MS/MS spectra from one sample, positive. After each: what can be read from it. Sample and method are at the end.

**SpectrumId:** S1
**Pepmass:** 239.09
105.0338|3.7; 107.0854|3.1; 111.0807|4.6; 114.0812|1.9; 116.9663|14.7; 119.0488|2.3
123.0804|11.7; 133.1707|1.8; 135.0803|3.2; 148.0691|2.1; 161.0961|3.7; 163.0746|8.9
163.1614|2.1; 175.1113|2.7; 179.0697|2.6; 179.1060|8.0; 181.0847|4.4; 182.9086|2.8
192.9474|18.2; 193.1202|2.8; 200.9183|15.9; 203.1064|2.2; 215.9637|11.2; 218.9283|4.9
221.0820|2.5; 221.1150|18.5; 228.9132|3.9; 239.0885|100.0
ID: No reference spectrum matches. Formula: undetermined. By mass alone: 135.0803 C9H11O+, 123.0804 C8H11O+, 111.0807 C7H11O+, 107.0854 C8H11+. Retention 1.3 min.

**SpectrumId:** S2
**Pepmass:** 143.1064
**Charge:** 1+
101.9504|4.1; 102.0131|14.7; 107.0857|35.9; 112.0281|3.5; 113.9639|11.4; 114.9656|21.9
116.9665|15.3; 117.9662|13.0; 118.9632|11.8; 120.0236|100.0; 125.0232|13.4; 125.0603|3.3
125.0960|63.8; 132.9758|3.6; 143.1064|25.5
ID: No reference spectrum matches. Formula: undetermined. By mass alone: 125.0960 C8H13O+. Retention 1.3 min.

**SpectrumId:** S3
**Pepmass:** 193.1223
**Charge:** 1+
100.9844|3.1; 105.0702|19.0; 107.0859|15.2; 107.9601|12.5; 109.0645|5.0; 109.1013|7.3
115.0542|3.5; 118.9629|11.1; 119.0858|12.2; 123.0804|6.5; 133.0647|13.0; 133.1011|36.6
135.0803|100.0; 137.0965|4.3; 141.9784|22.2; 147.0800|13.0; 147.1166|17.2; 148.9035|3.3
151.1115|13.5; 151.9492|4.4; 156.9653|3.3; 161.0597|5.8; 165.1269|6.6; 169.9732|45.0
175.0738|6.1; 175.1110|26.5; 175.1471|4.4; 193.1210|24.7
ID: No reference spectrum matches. Formula: undetermined. By mass alone: 151.1115 C10H15O+, 147.1166 C11H15+, 135.0803 C9H11O+, 133.1011 C10H13+, 123.0804 C8H11O+, 119.0858 C9H11+, 109.1013 C8H13+, 107.0859 C8H11+, 105.0702 C8H9+. Retention 1.3 min.

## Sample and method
Organisms in the study include: Homo sapiens, Felis catus
Acquired on: qExactive
Study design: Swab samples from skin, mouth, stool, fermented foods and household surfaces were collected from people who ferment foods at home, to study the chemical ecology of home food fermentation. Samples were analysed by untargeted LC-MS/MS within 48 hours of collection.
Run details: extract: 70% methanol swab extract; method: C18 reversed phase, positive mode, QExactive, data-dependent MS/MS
Project: Fermentation Festival Samples GNPS
